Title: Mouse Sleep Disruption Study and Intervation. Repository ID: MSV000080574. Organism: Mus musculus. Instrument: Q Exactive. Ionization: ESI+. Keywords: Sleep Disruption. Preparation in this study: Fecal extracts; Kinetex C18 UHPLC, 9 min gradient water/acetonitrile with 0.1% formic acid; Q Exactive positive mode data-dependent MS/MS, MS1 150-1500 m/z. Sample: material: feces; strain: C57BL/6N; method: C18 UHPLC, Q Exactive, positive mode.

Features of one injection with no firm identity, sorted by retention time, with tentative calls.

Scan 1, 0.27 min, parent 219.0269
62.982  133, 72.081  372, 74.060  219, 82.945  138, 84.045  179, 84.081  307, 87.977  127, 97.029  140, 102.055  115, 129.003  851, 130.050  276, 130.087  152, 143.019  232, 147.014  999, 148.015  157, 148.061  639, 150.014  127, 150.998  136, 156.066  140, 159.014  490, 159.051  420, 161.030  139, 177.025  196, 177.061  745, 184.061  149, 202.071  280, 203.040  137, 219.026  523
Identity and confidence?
Fragments with one fitting formula: 130.050 C5H8NO3+, 102.055 C4H8NO2+, 97.029 C5H5O2+, 84.045 C4H6NO+, 74.060 C3H8NO+. Often a marker: 84.045 (glutamate or glutamine fragment); isomers are possible. Formula: undetermined. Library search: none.

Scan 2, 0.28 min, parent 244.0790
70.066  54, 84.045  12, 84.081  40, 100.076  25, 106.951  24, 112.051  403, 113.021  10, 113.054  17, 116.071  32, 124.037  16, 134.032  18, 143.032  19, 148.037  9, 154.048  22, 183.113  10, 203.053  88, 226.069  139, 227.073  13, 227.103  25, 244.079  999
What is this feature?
Composition C8H15NNaO6+; not identified further.

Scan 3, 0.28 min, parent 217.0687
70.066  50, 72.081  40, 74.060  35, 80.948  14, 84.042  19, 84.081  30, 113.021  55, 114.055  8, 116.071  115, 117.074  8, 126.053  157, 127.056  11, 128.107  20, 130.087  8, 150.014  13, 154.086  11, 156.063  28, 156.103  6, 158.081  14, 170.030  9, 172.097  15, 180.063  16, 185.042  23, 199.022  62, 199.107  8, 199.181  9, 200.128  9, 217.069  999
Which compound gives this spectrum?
Mass differences fit CH4O to 185.042. Fragments with one fitting formula: 114.055 C5H8NO2+, 74.060 C3H8NO+, 70.066 C4H8N+. Often a marker: 70.066 (proline immonium); isomers are possible. Formula: undetermined. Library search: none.

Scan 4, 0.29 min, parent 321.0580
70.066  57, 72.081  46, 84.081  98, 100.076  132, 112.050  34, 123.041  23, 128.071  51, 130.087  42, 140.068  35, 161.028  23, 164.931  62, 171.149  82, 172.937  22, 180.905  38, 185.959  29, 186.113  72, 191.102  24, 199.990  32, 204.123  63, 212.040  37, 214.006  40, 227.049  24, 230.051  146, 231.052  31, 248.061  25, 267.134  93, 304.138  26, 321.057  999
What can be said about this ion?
Fragments with one fitting formula: 128.071 C6H10NO2+, 112.050 C4H6N3O+, 100.076 C5H10NO+, 84.081 C5H10N+, 72.081 C4H10N+, 70.066 C4H8N+. Often a marker: 84.081 (lysine or pipecolate immonium), 70.066 (proline immonium); isomers are possible. Formula: undetermined. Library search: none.

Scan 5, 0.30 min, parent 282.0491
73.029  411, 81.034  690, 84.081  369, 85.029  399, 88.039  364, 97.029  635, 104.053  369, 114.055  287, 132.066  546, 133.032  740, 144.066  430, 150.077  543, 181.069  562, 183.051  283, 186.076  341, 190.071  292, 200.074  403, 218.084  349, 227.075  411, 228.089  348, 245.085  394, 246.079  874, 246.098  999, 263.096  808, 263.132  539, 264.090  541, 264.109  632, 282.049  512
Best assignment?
Fragments with one fitting formula: 144.066 C6H10NO3+, 132.066 C5H10NO3+, 114.055 C5H8NO2+, 97.029 C5H5O2+, 88.039 C3H6NO2+, 85.029 C4H5O2+, 81.034 C5H5O+, 73.029 C3H5O2+. Formula: undetermined. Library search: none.

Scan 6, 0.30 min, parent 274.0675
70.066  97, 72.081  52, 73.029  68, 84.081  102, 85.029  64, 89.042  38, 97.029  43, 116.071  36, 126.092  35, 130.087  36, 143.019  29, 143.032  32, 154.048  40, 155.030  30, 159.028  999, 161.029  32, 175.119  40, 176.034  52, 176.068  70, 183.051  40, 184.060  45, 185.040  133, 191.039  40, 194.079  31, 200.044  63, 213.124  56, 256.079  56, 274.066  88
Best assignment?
Fragments with one fitting formula: 85.029 C4H5O2+, 84.081 C5H10N+, 73.029 C3H5O2+, 72.081 C4H10N+, 70.066 C4H8N+. Candidate ion formulas, none certain: C9H12N3O7+ 0.44. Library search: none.

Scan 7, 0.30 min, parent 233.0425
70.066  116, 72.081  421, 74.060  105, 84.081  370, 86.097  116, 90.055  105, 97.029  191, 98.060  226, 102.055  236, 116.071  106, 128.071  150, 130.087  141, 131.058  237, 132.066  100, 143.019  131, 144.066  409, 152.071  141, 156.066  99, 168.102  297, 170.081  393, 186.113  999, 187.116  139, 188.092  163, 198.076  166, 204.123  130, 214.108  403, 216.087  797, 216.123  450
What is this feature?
Fragments with one fitting formula: 144.066 C6H10NO3+, 128.071 C6H10NO2+, 116.071 C5H10NO2+, 102.055 C4H8NO2+, 97.029 C5H5O2+, 90.055 C3H8NO2+, 84.081 C5H10N+, 74.060 C3H8NO+, 72.081 C4H10N+, 70.066 C4H8N+. Often a marker: 84.081 (lysine or pipecolate immonium); isomers are possible. Formula: undetermined. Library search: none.

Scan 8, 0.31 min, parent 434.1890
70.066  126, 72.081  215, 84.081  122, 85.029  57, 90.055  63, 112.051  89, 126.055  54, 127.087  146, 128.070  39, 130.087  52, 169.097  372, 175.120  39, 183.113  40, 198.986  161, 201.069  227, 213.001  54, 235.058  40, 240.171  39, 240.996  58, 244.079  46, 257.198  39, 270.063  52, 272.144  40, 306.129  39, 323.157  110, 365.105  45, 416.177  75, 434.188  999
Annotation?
Ion C17H32N5O4S2+, likely [M+H]+ of C17H31N5O4S2; structure open. This scan alone may not settle the call. Estimated probability 0.79.
Peak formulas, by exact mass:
- 70.066: C4H8N+
- 72.081: C4H10N+
- 84.081: C5H10N+
- 85.029: C4H5O2+
- 90.055: C3H8NO2+
- 112.051: C4H6N3O+
- 126.055: C6H8NO2+
- 127.087: C6H11N2O+
- 128.070: C6H10NO2+
- 130.087: C6H12NO2+
- 169.097: C8H13N2O2+
- 175.120: C6H15N4O2+
- 183.113: C9H15N2O2+
- 240.171: C12H22N3O2+
- 257.198: C12H25N4O2+
- 270.063: C12H16NO2S2+
- 272.144: C12H22N3O2S+
- 306.129: C12H24N3O2S2+
- 323.157: C12H27N4O2S2+
- 416.177: C17H30N5O3S2+ (H2O lost)
- 434.188: precursor

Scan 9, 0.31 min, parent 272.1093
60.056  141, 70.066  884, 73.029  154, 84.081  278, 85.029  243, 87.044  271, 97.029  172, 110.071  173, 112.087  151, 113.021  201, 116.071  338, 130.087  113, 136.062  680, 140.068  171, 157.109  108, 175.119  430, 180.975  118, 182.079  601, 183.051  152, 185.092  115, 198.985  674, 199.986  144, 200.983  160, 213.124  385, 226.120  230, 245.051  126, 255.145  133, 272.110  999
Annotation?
Ion C10H19NNaO6+, likely [M+Na]+ of C10H19NO6; structure open. This scan alone may not settle the call. Estimated probability 0.76.
Peak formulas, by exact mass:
- 70.066: C4H8N+
- 73.029: C3H5O2+
- 84.081: C5H10N+
- 85.029: C4H5O2+
- 87.044: C4H7O2+
- 97.029: C5H5O2+
- 113.021: C3H6NaO3+
- 116.071: C5H10NO2+
- 130.087: C6H12NO2+
- 140.068: C5H11NNaO2+
- 182.079: C7H13NNaO3+ (C3H6O3 lost)
- 272.110: precursor

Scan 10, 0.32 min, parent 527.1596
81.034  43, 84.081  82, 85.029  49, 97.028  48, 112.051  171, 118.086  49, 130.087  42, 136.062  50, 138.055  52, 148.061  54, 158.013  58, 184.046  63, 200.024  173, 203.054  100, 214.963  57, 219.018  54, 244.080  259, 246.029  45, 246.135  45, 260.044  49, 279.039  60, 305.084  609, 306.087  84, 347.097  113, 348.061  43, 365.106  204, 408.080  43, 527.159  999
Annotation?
Mass differences fit C6H10O5 to 365.106, C6H12O6 to 347.097, C12H20O10 to 203.054. Fragments with one fitting formula: 130.087 C6H12NO2+, 118.086 C5H12NO2+, 85.029 C4H5O2+, 84.081 C5H10N+, 81.034 C5H5O+. Formula: undetermined. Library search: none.

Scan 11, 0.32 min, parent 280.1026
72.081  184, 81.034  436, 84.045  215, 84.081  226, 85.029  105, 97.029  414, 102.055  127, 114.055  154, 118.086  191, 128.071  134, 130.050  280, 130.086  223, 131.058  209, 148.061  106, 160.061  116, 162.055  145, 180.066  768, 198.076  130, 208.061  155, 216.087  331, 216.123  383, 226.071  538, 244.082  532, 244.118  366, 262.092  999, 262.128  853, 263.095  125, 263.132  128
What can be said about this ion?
Ion C10H18NO8+, likely [M+H]+ of C10H17NO8; structure open. This scan alone may not settle the call. Estimated probability 0.83.
Possible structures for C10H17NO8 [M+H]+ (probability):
- 0.06 O=C(O)CCC(NCC1(O)OCC(O)C1O)C(=O)O (in silico)
- 0.03 O=C(O)CCC(NCC(=O)C(O)C(O)CO)C(=O)O (in silico)
- 0.03 NC(CCC(=O)O)C(=O)OCC1OC(O)C(O)C1O
- 0.88 something else
Peak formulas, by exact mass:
- 72.081: C4H10N+
- 81.034: C5H5O+
- 84.045: C4H6NO+
- 84.081: C5H10N+
- 85.029: C4H5O2+
- 97.029: C5H5O2+
- 102.055: C4H8NO2+
- 114.055: C5H8NO2+
- 118.086: C5H12NO2+
- 128.071: C6H10NO2+
- 130.050: C5H8NO3+
- 130.086: C6H12NO2+
- 148.061: C5H10NO4+
- 160.061: C6H10NO4+
- 162.055: C9H8NO2+
- 180.066: C9H10NO3+
- 198.076: C9H12NO4+ (CH6O4 lost)
- 208.061: C10H10NO4+ (H8O4 lost)
- 216.087: C9H14NO5+ (CH2O2 + H2O lost)
- 226.071: C10H12NO5+ (3 H2O lost)
- 244.082: C10H14NO6+ (2 H2O lost)
- 262.092: C10H16NO7+ (H2O lost)

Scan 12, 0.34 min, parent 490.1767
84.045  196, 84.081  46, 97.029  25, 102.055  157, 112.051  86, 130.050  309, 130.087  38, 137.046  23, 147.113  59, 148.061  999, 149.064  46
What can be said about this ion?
Reads as magnesium adduct ion (MgC17H30N4O11+). Estimated probability 0.56.

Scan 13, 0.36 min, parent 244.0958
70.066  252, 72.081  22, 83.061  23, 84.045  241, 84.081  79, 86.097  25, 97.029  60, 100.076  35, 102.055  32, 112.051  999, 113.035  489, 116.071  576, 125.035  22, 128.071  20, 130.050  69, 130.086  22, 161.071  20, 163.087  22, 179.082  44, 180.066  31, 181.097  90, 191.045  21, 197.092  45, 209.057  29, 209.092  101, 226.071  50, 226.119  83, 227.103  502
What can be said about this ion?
Fragments with one fitting formula: 130.050 C5H8NO3+, 116.071 C5H10NO2+, 97.029 C5H5O2+, 84.081 C5H10N+, 84.045 C4H6NO+, 70.066 C4H8N+. Often a marker: 84.045 (glutamate or glutamine fragment), 70.066 (proline immonium); isomers are possible. Formula: undetermined. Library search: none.

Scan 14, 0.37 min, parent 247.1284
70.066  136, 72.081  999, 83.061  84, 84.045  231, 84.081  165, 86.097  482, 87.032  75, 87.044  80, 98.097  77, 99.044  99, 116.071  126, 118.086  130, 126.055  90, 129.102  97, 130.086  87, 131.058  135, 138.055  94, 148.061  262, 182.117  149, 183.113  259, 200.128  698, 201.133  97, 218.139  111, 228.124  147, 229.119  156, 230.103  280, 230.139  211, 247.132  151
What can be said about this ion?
Tentatively aspartylleucine, CC(C)CC(NC(=O)C(N)CC(=O)O)C(=O)O or a related isomer (C10H18N2O5, [M+H]+). Likely class: Carboxylic acids and derivatives. Estimated probability 0.55.
Peak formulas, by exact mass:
- 70.066: C4H8N+
- 72.081: C4H10N+
- 83.061: C4H7N2+
- 84.045: C4H6NO+
- 84.081: C5H10N+
- 86.097: C5H12N+
- 87.044: C4H7O2+
- 98.097: C6H12N+
- 99.044: C5H7O2+
- 116.071: C5H10NO2+
- 118.086: C5H12NO2+
- 126.055: C6H8NO2+
- 129.102: C6H13N2O+
- 130.086: C6H12NO2+
- 138.055: C7H8NO2+
- 148.061: C5H10NO4+ (C5H9NO lost)
- 183.113: C9H15N2O2+ (CH2O2 + H2O lost)
- 229.119: C10H17N2O4+ (H2O lost)
- 230.103: C10H16NO5+ (NH3 lost)
- 247.132: precursor

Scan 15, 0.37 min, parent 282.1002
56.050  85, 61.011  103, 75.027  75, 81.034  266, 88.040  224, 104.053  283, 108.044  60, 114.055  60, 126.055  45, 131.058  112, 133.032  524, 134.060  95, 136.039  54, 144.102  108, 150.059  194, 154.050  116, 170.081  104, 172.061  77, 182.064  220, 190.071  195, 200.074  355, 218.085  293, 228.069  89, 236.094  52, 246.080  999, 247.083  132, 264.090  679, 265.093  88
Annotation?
Ion C10H20NO6S+, likely [M+H]+ of C10H19NO6S; structure open. Estimated probability 0.86.
Possible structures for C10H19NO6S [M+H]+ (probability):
- 0.12 CSCCC(NCC(=O)C(O)C(O)CO)C(=O)O
- 0.88 something else
Peak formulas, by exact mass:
- 56.050: C3H6N+
- 61.011: C2H5S+
- 75.027: C3H7S+
- 81.034: C5H5O+
- 88.040: C3H6NO2+
- 104.053: C4H10NS+
- 108.044: C6H6NO+
- 114.055: C5H8NO2+
- 126.055: C6H8NO2+
- 133.032: C5H9O2S+
- 134.060: C8H8NO+
- 136.039: C7H6NO2+
- 144.102: C7H14NO2+
- 150.059: C5H12NO2S+
- 154.050: C7H8NO3+
- 170.081: C8H12NO3+
- 172.061: C7H10NO4+
- 182.064: C9H12NOS+
- 190.071: C7H12NO5+ (C3H8OS lost)
- 200.074: C9H14NO2S+ (CH6O4 lost)
- 218.085: C9H16NO3S+ (CH2O2 + H2O lost)
- 228.069: C10H14NO3S+ (3 H2O lost)
- 236.094: C9H18NO4S+ (CH2O2 lost)
- 246.080: C10H16NO4S+ (2 H2O lost)
- 264.090: C10H18NO5S+ (H2O lost)

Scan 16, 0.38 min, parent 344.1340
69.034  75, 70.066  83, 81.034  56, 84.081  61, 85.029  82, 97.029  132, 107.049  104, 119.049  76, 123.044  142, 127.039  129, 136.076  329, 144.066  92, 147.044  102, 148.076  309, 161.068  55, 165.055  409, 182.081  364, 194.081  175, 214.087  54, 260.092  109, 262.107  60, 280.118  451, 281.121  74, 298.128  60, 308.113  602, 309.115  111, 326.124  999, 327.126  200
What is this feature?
[M+H]+ of C15H21NO8; probably N-Fructosyl tyrosine, O=C(O)C(Cc1ccc(O)cc1)NCC1(O)OC(CO)C(O)C1O or a near isomer. Estimated probability 0.81.
Possible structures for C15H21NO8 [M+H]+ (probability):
- 0.18 N-(1-deoxy-fructopyranos-1-yl)-tyrosine betaine, O=C(O)C(Cc1ccc(O)cc1)NCC1(O)OCC(O)C(O)C1O
- 0.17 N-Fructosyl tyrosine, O=C(O)C(Cc1ccc(O)cc1)NCC1(O)OC(CO)C(O)C1O
- 0.03 O=C(O)C(Cc1ccc(O)cc1)NCC(=O)C(O)C(O)C(O)CO
- 0.62 something else
Peak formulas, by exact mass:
- 69.034: C4H5O+
- 70.066: C4H8N+
- 81.034: C5H5O+
- 84.081: C5H10N+
- 85.029: C4H5O2+
- 97.029: C5H5O2+
- 107.049: C7H7O+
- 119.049: C8H7O+
- 123.044: C7H7O2+
- 127.039: C6H7O3+
- 136.076: C8H10NO+
- 144.066: C6H10NO3+
- 147.044: C9H7O2+
- 148.076: C9H10NO+
- 165.055: C9H9O3+
- 182.081: C9H12NO3+
- 194.081: C10H12NO3+
- 214.087: C13H12NO2+
- 260.092: C14H14NO4+ (CH8O4 lost)
- 262.107: C14H16NO4+ (CH6O4 lost)
- 280.118: C14H18NO5+ (CH2O2 + H2O lost)
- 298.128: C14H20NO6+ (CH2O2 lost)
- 308.113: C15H18NO6+ (2 H2O lost)
- 326.124: C15H20NO7+ (H2O lost)

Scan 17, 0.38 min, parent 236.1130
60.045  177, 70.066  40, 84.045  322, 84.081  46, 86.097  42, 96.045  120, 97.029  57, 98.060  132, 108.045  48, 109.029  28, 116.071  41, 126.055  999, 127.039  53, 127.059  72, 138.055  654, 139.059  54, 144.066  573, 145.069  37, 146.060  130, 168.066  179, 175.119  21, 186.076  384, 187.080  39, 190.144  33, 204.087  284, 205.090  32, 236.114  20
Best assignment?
[M+H]+ of C9H17NO6; probably Methyl 2-acetamido-2-deoxy-glucopyranoside, COC1OC(CO)C(O)C(O)C1NC(C)=O or a near isomer. Estimated probability 0.83.
Possible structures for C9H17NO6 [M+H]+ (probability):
- 0.29 Methyl 2-acetamido-2-deoxy-glucopyranoside, COC1OC(CO)C(O)C(O)C1NC(C)=O
- 0.04 COC1OC(CO)C(O)C(NC(C)=O)C1O
- 0.03 COC1OC(C(O)CO)C(O)C1NC(C)=O
- 0.64 something else
Peak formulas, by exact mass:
- 60.045: C2H6NO+
- 70.066: C4H8N+
- 84.045: C4H6NO+
- 84.081: C5H10N+
- 86.097: C5H12N+
- 96.045: C5H6NO+
- 97.029: C5H5O2+
- 98.060: C5H8NO+
- 108.045: C6H6NO+
- 116.071: C5H10NO2+
- 126.055: C6H8NO2+
- 127.039: C6H7O3+
- 138.055: C7H8NO2+ (C2H10O4 lost)
- 144.066: C6H10NO3+ (C3H8O3 lost)
- 146.060: C9H8NO+ (H10O5 lost)
- 168.066: C8H10NO3+ (CH8O3 lost)
- 186.076: C8H12NO4+ (CH6O2 lost)
- 204.087: C8H14NO5+ (CH4O lost)
- 236.114: precursor

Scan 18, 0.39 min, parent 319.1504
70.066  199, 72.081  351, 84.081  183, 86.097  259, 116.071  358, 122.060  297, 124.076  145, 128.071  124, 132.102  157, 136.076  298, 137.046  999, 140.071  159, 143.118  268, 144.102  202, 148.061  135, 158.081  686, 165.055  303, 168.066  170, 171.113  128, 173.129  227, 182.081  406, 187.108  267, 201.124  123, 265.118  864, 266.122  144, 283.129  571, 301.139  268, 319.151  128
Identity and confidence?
Ion C13H23N2O7+, likely [M+H]+ of C13H22N2O7; structure open. This scan alone may not settle the call. Estimated probability 0.82.
Peak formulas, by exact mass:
- 70.066: C4H8N+
- 72.081: C4H10N+
- 84.081: C5H10N+
- 86.097: C5H12N+
- 116.071: C5H10NO2+
- 122.060: C7H8NO+
- 124.076: C7H10NO+
- 128.071: C6H10NO2+
- 132.102: C6H14NO2+
- 136.076: C8H10NO+
- 140.071: C7H10NO2+
- 143.118: C7H15N2O+
- 144.102: C7H14NO2+
- 148.061: C5H10NO4+
- 158.081: C7H12NO3+
- 165.055: C9H9O3+
- 168.066: C8H10NO3+
- 171.113: C8H15N2O2+
- 173.129: C8H17N2O2+
- 182.081: C9H12NO3+
- 187.108: C8H15N2O3+
- 201.124: C9H17N2O3+
- 265.118: C13H17N2O4+ (3 H2O lost)
- 283.129: C13H19N2O5+ (2 H2O lost)
- 301.139: C13H21N2O6+ (H2O lost)
- 319.151: precursor

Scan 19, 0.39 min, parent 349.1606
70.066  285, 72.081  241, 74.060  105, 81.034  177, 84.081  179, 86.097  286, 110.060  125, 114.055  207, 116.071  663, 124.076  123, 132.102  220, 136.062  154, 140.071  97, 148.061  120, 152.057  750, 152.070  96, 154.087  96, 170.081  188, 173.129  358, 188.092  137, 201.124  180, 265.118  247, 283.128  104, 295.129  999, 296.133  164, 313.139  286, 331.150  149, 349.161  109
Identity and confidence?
Ion C14H25N2O8+, likely [M+H]+ of C14H24N2O8; structure open. Estimated probability 0.77.
Possible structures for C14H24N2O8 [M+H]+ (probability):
- 0.12 CC(NCC(=O)C(O)C(O)C(O)CO)C(=O)N1CCCC1C(=O)O (in silico)
- 0.88 something else
Peak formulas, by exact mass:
- 70.066: C4H8N+
- 72.081: C4H10N+
- 74.060: C3H8NO+
- 81.034: C5H5O+
- 84.081: C5H10N+
- 86.097: C5H12N+
- 110.060: C6H8NO+
- 114.055: C5H8NO2+
- 116.071: C5H10NO2+
- 124.076: C7H10NO+
- 132.102: C6H14NO2+
- 140.071: C7H10NO2+
- 148.061: C5H10NO4+
- 152.070: C8H10NO2+
- 154.087: C8H12NO2+
- 170.081: C8H12NO3+
- 173.129: C8H17N2O2+
- 188.092: C8H14NO4+
- 201.124: C9H17N2O3+
- 265.118: C13H17N2O4+ (CH8O4 lost)
- 283.128: C13H19N2O5+ (CH6O3 lost)
- 295.129: C14H19N2O5+ (3 H2O lost)
- 313.139: C14H21N2O6+ (2 H2O lost)
- 331.150: C14H23N2O7+ (H2O lost)
- 349.161: precursor
